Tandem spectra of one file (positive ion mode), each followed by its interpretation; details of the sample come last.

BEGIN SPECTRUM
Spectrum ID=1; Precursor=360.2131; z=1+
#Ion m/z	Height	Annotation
69.0703	2
70.0654	6	C4H8N+
72.0811	3
84.0810	3
86.0965	100	C5H12N+
87.0998	3
105.0698	2
116.0706	5	C5H10NO2+
122.0964	3
128.1070	23	C7H14NO+
144.1020	4	C7H14NO2+
150.0916	3
164.1071	4
196.0968	2
199.1805	32	C11H23N2O+
200.1283	6	C10H18NO3+
227.1756	11	C12H23N2O2+
247.1288	7	C10H19N2O5+
307.1645	6	C16H23N2O4+ loss of 2 H2O + NH3
311.1870	3
314.0824	3
325.1763	3
332.0917	4
END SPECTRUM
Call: Likely formula C16H29N3O6 ([M+H]+, ion C16H30N3O6+). RT 54 s.
Structure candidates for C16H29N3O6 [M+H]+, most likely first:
  11% Ile-Ile-Asp, CCC(C)C(N)C(=O)NC(C(=O)NC(CC(=O)O)C(=O)O)C(C)CC
  9% Ile-Leu-Asp, CCC(C)C(N)C(=O)NC(CC(C)C)C(=O)NC(CC(=O)O)C(=O)O
  8% Leu-Ile-Asp, CCC(C)C(NC(=O)C(N)CC(C)C)C(=O)NC(CC(=O)O)C(=O)O
  6% Leu-Leu-Asp, CC(C)CC(N)C(=O)NC(CC(C)C)C(=O)NC(CC(=O)O)C(=O)O
  66% none of these

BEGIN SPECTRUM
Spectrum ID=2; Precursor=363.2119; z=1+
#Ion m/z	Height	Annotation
72.0810	20	C4H10N+
86.0965	100	C5H12N+
102.0550	23	C4H8NO2+
127.1230	30	C7H15N2+
130.0863	17	C6H12NO2+
144.1018	18	C7H14NO2+
150.0915	18	C9H12NO+
151.1229	14	C9H15N2+
152.1070	16	C9H14NO+
164.1070	33	C10H14NO+
168.0653	11	C8H10NO3+
186.1121	13	C9H16NO3+
199.1439	16	C10H19N2O2+
200.1280	21	C10H18NO3+
203.1388	21	C9H19N2O3+
204.0872	13	C8H14NO5+
204.1231	36	C9H18NO4+
215.1390	15	C10H19N2O3+
218.1389	59	C10H20NO4+
227.1391	20	C11H19N2O3+
231.1700	11	C11H23N2O3+
244.1656	28
251.1024	11
263.1747	12	C15H23N2O2+
281.1496	41	C14H21N2O4+ loss of C2H10O3
305.1566	25
309.1801	76	C16H25N2O4+ loss of 3 H2O
363.2123	30	precursor
END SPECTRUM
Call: Likely formula C16H30N2O7 ([M+H]+, ion C16H31N2O7+). A better scan would help confirm this. RT 54 s.

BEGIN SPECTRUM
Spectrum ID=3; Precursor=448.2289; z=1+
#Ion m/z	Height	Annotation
70.0654	18	C4H8N+
86.0965	18	C5H12N+
116.0706	100	C5H10NO2+
164.1071	9	C10H14NO+
173.0921	29	C7H13N2O3+
188.0916	10	C8H14NO4+
195.1129	8	C10H15N2O2+
205.1335	13	C12H17N2O+
212.1282	8	C11H18NO3+
213.1232	8	C10H17N2O3+
221.1286	54	C12H17N2O2+
230.1387	32	C11H20NO4+
233.1286	13	C13H17N2O2+
241.1549	8	C12H21N2O3+
249.1232	51
251.1024	92
251.1390	15	C13H19N2O3+
261.1231	56
269.1492	28	C13H21N2O4+
279.1334	12
281.1130	25
296.1599	14	C14H22N3O4+
297.1431	13	C14H21N2O5+
315.1543	11	C14H23N2O6+
364.1869	95	C18H26N3O5+ loss of CH8O4
376.1869	37	C19H26N3O5+ loss of H8O4
394.1974	45	C19H28N3O6+ loss of 3 H2O
412.2078	13	C19H30N3O7+ loss of 2 H2O
END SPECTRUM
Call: Likely formula C19H33N3O9 ([M+H]+, ion C19H34N3O9+). RT 55 s.
Structure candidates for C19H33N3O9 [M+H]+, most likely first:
  18% CC(C)CC(NCC(=O)C(O)C(O)C(O)CO)C(=O)NCC(=O)N1CCCC1C(=O)O (in silico)
  82% none of these

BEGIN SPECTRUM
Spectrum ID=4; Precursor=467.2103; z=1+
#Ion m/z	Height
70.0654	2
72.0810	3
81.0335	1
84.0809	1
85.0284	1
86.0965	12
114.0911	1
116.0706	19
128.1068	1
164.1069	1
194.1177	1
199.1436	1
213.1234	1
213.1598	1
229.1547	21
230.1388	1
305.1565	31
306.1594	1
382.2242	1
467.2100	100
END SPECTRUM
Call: Mass differences fit C6H10O5 to 305.1565. By mass alone: 116.0706 C5H10NO2+, 86.0965 C5H12N+, 72.0810 C4H10N+, 70.0654 C4H8N+. Candidate ion formulas, none certain: C25H31N4O3S+ (score 0.44, explains 97%). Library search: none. RT 55 s.

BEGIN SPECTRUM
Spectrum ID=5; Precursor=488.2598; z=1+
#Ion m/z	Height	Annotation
70.0654	40	C4H8N+
86.0965	11	C5H12N+
98.0600	11	C5H8NO+
98.0964	9	C6H12N+
116.0706	14	C5H10NO2+
126.0550	8	C6H8NO2+
164.1070	27	C10H14NO+
194.1175	34	C11H16NO2+
211.1440	7	C11H19N2O2+
212.1281	50	C11H18NO3+
213.1233	71	C10H17N2O3+
230.1387	100	C11H20NO4+
239.1025	7	C11H15N2O4+
248.1488	12	C11H22NO5+
261.1595	42	C15H21N2O2+
289.1541	13
291.1694	29	C16H23N2O3+
309.1801	58	C16H25N2O4+
310.1836	5
319.1651	6
326.2070	7	C16H28N3O4+
337.1751	12	C17H25N2O5+
339.1549	10	C16H23N2O6+
404.2180	58	C21H30N3O5+ loss of CH8O4
434.2285	24	C22H32N3O6+ loss of 3 H2O
452.2390	52	C22H34N3O7+ loss of 2 H2O
470.2507	6	C22H36N3O8+ loss of H2O
488.2606	6	precursor
END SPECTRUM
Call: Likely formula C22H37N3O9 ([M+H]+, ion C22H38N3O9+). RT 56 s.
Structure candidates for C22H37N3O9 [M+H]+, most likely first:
  9% CC(C)CC(NCC(=O)C(O)C(O)C(O)CO)C(=O)N1CCCC1C(=O)N1CCCC1C(=O)O (in silico)
  5% CCC(C)C(NCC(=O)C(O)C(O)C(O)CO)C(=O)N1CCCC1C(=O)N1CCCC1C(=O)O (in silico)
  86% none of these

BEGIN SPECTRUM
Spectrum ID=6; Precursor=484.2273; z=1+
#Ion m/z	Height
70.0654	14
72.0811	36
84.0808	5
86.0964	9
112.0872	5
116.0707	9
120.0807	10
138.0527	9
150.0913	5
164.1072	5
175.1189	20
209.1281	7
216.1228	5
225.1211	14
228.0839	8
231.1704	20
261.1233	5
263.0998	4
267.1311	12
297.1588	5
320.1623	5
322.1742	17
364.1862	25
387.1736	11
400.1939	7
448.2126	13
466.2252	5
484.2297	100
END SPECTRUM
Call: Mass differences fit C6H10O5 to 322.1742. By mass alone: 164.1072 C10H14NO+, 150.0913 C9H12NO+, 120.0807 C8H10N+, 116.0707 C5H10NO2+, 86.0964 C5H12N+, 84.0808 C5H10N+, 72.0811 C4H10N+, 70.0654 C4H8N+. Formula: undetermined. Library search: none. RT 56 s.

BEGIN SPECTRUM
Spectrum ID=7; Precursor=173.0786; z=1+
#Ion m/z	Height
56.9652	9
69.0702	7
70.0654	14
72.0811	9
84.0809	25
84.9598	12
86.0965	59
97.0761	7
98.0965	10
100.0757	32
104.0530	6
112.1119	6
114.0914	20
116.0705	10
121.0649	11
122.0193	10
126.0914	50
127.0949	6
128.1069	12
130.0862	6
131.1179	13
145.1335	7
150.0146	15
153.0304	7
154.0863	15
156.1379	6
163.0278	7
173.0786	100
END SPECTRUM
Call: By mass alone: 116.0705 C5H10NO2+, 100.0757 C5H10NO+, 97.0761 C5H9N2+, 70.0654 C4H8N+. Formula: undetermined. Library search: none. RT 56 s.

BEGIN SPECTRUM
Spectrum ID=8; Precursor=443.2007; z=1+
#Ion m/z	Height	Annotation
70.0654	34	C4H8N+
72.0811	85	C4H10N+
73.0287	15	C3H5O2+
81.0336	13	C5H5O+
84.0808	24	C5H10N+
86.0965	41	C5H12N+
89.0598	16	C4H9O2+
114.0914	49	C6H12NO+
116.0707	38	C5H10NO2+
130.0862	22	C6H12NO2+
136.0757	28	C8H10NO+
150.0914	52	C9H12NO+
164.1070	15	C10H14NO+
180.1017	13	C10H14NO2+
182.0816	26	C9H12NO3+
198.1131	18	C10H16NO3+
216.1233	31	C10H18NO4+
231.0977	15	C9H15N2O5+
235.1437	30	C13H19N2O2+
260.0909	15
263.1384	27	C14H19N2O3+
281.1495	21	C14H21N2O4+
283.1647	13	C14H23N2O4+
293.1491	17	C15H21N2O4+
323.1584	15
359.1605	100	C19H23N2O5+ loss of CH8O4
389.1721	21	C20H25N2O6+ loss of 3 H2O
407.1830	28	C20H27N2O7+ loss of 2 H2O
END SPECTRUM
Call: Ion formula probably C20H31N2O9+. Another ion of the same compound would help confirm this. RT 57 s.

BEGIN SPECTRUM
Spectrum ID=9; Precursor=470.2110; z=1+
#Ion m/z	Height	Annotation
70.0654	16	C4H8N+
72.0810	7	C4H10N+
84.0809	4	C5H10N+
86.0964	8	C5H12N+
116.0706	11	C5H10NO2+
130.0861	5	C6H12NO2+
138.0524	4	C5H9NNaO2+
195.0740	9	C7H12N2NaO3+
211.1055	13	C8H16N2NaO3+
212.1286	3	C11H18NO3+
213.1233	26	C10H17N2O3+
214.1275	4
221.0542	4	C8H10N2NaO4+
223.1045	4	C9H16N2NaO3+
229.1542	3	C11H21N2O3+
230.1390	4	C11H20NO4+
231.1705	4	C11H23N2O3+
235.1060	7	C10H16N2NaO3+
249.0844	22	C10H14N2NaO4+
253.1158	11	C10H18N2NaO4+
291.1312	6	C13H20N2NaO4+
308.1573	30	C13H23N3NaO4+
320.1577	4	C14H23N3NaO4+
332.1577	4	C15H23N3NaO4+
350.1689	38	C15H25N3NaO5+
373.1570	6	C14H26N2NaO8+ loss of C5H7NO
434.1897	7
470.2110	100	precursor
END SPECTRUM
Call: Likely formula C19H33N3O9 ([M+Na]+, ion C19H33N3NaO9+). Another ion of the same compound would help confirm this. RT 58 s.

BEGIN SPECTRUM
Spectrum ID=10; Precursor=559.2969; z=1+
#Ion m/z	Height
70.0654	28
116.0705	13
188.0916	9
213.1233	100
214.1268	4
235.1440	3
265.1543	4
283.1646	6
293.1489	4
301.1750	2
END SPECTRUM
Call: By mass alone: 116.0705 C5H10NO2+, 70.0654 C4H8N+. Candidate ion formulas, none certain: C25H43N4O10+ (score 0.18, explains 95%). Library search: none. RT 59 s.

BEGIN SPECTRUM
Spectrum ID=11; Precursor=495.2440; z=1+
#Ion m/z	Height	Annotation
81.0336	21	C5H5O+
82.0653	32	C5H8N+
84.0809	100	C5H10N+
86.0965	58	C5H12N+
97.0284	12	C5H5O2+
128.1070	33	C7H14NO+
129.1022	15	C6H13N2O+
130.0650	23	C9H8N+
159.0919	14	C10H11N2+
164.1070	44	C10H14NO+
179.1178	13	C10H15N2O+
188.0707	27	C11H10NO2+
194.1175	21	C11H16NO2+
207.1128	19	C11H15N2O2+
212.1281	29	C11H18NO3+
225.1233	18	C11H17N2O3+
228.1231	13	C11H18NO4+
230.1387	45	C11H20NO4+
255.1338	15	C12H19N2O4+
277.1905	43	C16H25N2O2+
278.1938	13
305.1852	14	C17H25N2O3+
314.1494	63	C17H20N3O3+
316.1296	20	C16H18N3O4+
410.2278	33	C20H32N3O6+ loss of C3H3NO2
411.1997	59
412.1881	13	C22H26N3O5+ loss of CH9NO3
459.2313	12
END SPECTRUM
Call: Likely formula C23H34N4O8 ([M+H]+, ion C23H35N4O8+). A better scan would help confirm this. RT 61 s.

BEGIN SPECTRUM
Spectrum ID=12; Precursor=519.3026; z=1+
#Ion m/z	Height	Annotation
70.0654	14	C4H8N+
84.0808	64	C5H10N+
86.0965	47	C5H12N+
116.0706	50	C5H10NO2+
129.1022	48	C6H13N2O+
164.1070	41	C10H14NO+
179.1177	16	C10H15N2O+
194.1176	19	C11H16NO2+
195.1492	72	C11H19N2O+
207.1128	71	C11H15N2O2+
209.1285	100	C11H17N2O2+
212.1282	14	C11H18NO3+
223.1441	26	C12H19N2O2+
225.1236	13	C11H17N2O3+
230.1387	44	C11H20NO4+
237.1232	22	C12H17N2O3+
239.1390	29	C12H19N2O3+
242.1497	17	C11H20N3O3+
255.1336	38	C12H19N2O4+
257.1490	14	C12H21N2O4+
292.1650	38
320.1602	91
320.1968	29	C19H28O4+•
350.1703	17
350.2083	20	C20H30O5+•
435.2235	43	C21H31N4O6+ loss of C2H12O3
435.2664	21
465.2703	15	C23H37N4O6+ loss of 3 H2O
END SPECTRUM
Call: Ion formula probably C23H43N4O9+. A better scan would help confirm this. RT 62 s.

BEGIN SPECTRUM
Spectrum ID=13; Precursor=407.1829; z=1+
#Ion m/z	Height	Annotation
69.0338	8	C4H5O+
72.0811	7	C4H10N+
81.0337	14	C5H5O+
84.0809	7	C5H10N+
85.0285	11	C4H5O2+
86.0965	100	C5H12N+
97.0285	6	C5H5O2+
104.0529	15
127.0390	7	C6H7O3+
128.1071	9	C7H14NO+
133.0318	16
138.0549	10	C7H8NO2+
150.0583	20
164.1071	45	C10H14NO+
168.1020	8	C9H14NO2+
194.1176	19	C11H16NO2+
196.1332	22	C11H18NO2+
210.1119	7	C11H16NO3+
212.1282	20	C11H18NO3+
228.0690	17
230.1388	35	C11H20NO4+
263.1422	20	C19H19O+
276.0896	12	C17H12N2O2+•
341.1532	60
353.1510	10	C20H21N2O4+ loss of 3 H2O
371.1630	25
389.1743	25
407.1847	10	precursor
END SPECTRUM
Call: Ion formula probably C20H27N2O7+. A better scan would help confirm this. RT 63 s.

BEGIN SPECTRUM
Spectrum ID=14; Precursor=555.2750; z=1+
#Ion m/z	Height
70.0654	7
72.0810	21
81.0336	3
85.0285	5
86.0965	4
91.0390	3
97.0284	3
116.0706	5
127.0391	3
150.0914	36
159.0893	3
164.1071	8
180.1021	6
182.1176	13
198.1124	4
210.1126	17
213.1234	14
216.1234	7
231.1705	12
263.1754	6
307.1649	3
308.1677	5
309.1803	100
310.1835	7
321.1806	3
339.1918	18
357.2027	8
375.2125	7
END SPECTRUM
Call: Mass differences fit C12H20O10 to 231.1705. By mass alone: 164.1071 C10H14NO+, 150.0914 C9H12NO+, 85.0285 C4H5O2+, 72.0810 C4H10N+, 70.0654 C4H8N+. Candidate ion formulas, none certain: C27H43N2O8S+ (score 0.09, explains 100%). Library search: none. RT 63 s.

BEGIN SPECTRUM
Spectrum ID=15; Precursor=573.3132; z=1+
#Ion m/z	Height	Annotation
70.0654	25	C4H8N+
116.0706	12	C5H10NO2+
180.1018	3
198.1124	6	C10H16NO3+
213.1234	100	C10H17N2O3+
214.1267	4
216.1231	17	C10H18NO4+
234.1335	4
249.1595	3
251.1751	3
279.1698	5	C15H23N2O3+
297.1802	6	C15H25N2O4+
307.1644	6	C16H23N2O4+
315.1911	3
325.1751	3
343.1868	2
END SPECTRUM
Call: Ion formula probably C26H45N4O10+. RT 63 s.

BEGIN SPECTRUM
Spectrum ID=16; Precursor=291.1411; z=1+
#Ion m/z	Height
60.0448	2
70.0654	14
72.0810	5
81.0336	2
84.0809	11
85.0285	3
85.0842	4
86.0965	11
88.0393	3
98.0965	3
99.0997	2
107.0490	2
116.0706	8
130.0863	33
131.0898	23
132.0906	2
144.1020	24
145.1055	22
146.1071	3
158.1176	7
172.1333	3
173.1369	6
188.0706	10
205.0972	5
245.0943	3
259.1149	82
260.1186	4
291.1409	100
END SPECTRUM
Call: Mass differences fit CH4O to 259.1149. By mass alone: 158.1176 C8H16NO2+, 144.1020 C7H14NO2+, 130.0863 C6H12NO2+, 116.0706 C5H10NO2+, 86.0965 C5H12N+, 84.0809 C5H10N+, 72.0810 C4H10N+, 70.0654 C4H8N+. Formula: undetermined. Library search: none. RT 65 s.

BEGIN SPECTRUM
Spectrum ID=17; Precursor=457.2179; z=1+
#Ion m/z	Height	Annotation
81.0336	9	C5H5O+
86.0965	34	C5H12N+
96.0443	6	C5H6NO+
108.0443	5	C6H6NO+
135.0803	6	C9H11O+
136.0757	12	C8H10NO+
138.0550	4
164.1070	40	C10H14NO+
165.0545	3
168.1020	3
182.0811	8	C9H12NO3+
194.1175	7	C11H16NO2+
196.1331	12	C11H18NO2+
210.1121	5	C11H16NO3+
212.1280	10	C11H18NO3+
214.0863	5	C13H12NO2+
230.1386	21	C11H20NO4+
236.0912	3
239.1387	3
260.0915	21
295.1646	11	C15H23N2O4+
308.1122	3
327.1700	7	C19H23N2O3+
373.1759	100	C20H25N2O5+ loss of CH8O4
374.1793	10
403.1864	13	C21H27N2O6+ loss of 3 H2O
421.1970	23	C21H29N2O7+ loss of 2 H2O
439.2077	5	C21H31N2O8+ loss of H2O
END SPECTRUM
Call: Likely formula C21H32N2O9 ([M+H]+, ion C21H33N2O9+). RT 65 s.

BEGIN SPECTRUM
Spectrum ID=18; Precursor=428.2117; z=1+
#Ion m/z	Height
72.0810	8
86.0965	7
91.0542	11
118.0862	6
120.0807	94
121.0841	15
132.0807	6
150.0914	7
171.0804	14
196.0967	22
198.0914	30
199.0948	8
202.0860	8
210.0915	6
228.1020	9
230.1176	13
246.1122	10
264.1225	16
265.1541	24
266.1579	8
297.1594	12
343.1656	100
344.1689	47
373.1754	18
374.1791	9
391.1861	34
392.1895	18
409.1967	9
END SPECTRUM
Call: Mass differences fit 2 H2O to 392.1895. By mass alone: 150.0914 C9H12NO+, 132.0807 C9H10N+, 120.0807 C8H10N+, 118.0862 C5H12NO2+, 91.0542 C7H7+, 86.0965 C5H12N+, 72.0810 C4H10N+. Formula: undetermined. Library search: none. RT 66 s.

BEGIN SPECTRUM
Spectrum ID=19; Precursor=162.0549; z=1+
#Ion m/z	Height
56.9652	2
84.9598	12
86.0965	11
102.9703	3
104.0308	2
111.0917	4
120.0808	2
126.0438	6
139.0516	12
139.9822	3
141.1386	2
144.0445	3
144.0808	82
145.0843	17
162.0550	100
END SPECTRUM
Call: Ion formula probably C9H8NO2+. Possibly formed in the source. Much of the strong signal is not assigned to this ion. RT 66 s.

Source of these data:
Organism or sample type: Homo sapiens
Acquired on: Q Exactive
Study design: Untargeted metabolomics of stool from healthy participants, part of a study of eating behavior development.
Extract: ethanol-water (9:1)
Method: C18 RP-UHPLC, Q Exactive, positive mode
Clinical group: healthy
Material: stool
Study: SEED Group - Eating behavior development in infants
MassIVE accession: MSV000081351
